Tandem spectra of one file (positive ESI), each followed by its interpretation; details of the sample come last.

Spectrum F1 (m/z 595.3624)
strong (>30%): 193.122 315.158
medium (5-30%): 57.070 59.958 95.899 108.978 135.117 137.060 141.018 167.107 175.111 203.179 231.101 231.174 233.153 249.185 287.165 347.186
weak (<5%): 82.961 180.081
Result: Candidate ion formulas, none certain: C36H51O7+ (85% of fragment height). Under C36H51O7+: fragments: 347.186 C20H27O5+, 315.158 C19H23O4+, 287.165 C18H23O3+, 249.185 C16H25O2+, 233.153 C15H21O2+, 231.174 C16H23O+, 231.101 C14H15O3+, 203.179 C15H23+, 193.122 C12H17O2+, 175.111 C12H15O+, 167.107 C10H15O2+, 141.018 C6H5O4+, 137.060 C8H9O2+, 135.117 C10H15+, 108.978 CHO6+, 57.070 C4H9+. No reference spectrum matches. RT = 525 s

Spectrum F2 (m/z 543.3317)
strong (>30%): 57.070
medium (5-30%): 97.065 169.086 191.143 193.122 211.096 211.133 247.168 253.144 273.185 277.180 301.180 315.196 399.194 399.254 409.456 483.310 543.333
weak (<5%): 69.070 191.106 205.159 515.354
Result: Tentative composition C32H47O7+. RT = 527 s.
Peak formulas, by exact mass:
  543.333 C32H47O7+ precursor
  483.310 C30H43O5+ (loss of C2H4O2)
  399.254 C25H35O4+ (loss of C7H12O3)
  315.196 C20H27O3+
  301.180 C19H25O3+
  277.180 C17H25O3+
  273.185 C18H25O2+
  253.144 C14H21O4+
  247.168 C16H23O2+
  211.133 C12H19O3+
  211.096 C11H15O4+
  205.159 C14H21O+
  193.122 C12H17O2+
  191.143 C13H19O+
  191.106 C12H15O2+
  169.086 C9H13O3+
  97.065 C6H9O+
  69.070 C5H9+
  57.070 C4H9+

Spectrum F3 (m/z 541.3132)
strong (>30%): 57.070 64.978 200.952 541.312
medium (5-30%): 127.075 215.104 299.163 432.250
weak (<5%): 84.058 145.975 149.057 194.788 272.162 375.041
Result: Low-mass fragments fit 127.075 C7H11O2+, 57.070 C4H9+. No formula scored well. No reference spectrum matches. RT = 530 s

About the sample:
Source given for the study: environmental samples
Mass spectrometer: Q Exactive
Method: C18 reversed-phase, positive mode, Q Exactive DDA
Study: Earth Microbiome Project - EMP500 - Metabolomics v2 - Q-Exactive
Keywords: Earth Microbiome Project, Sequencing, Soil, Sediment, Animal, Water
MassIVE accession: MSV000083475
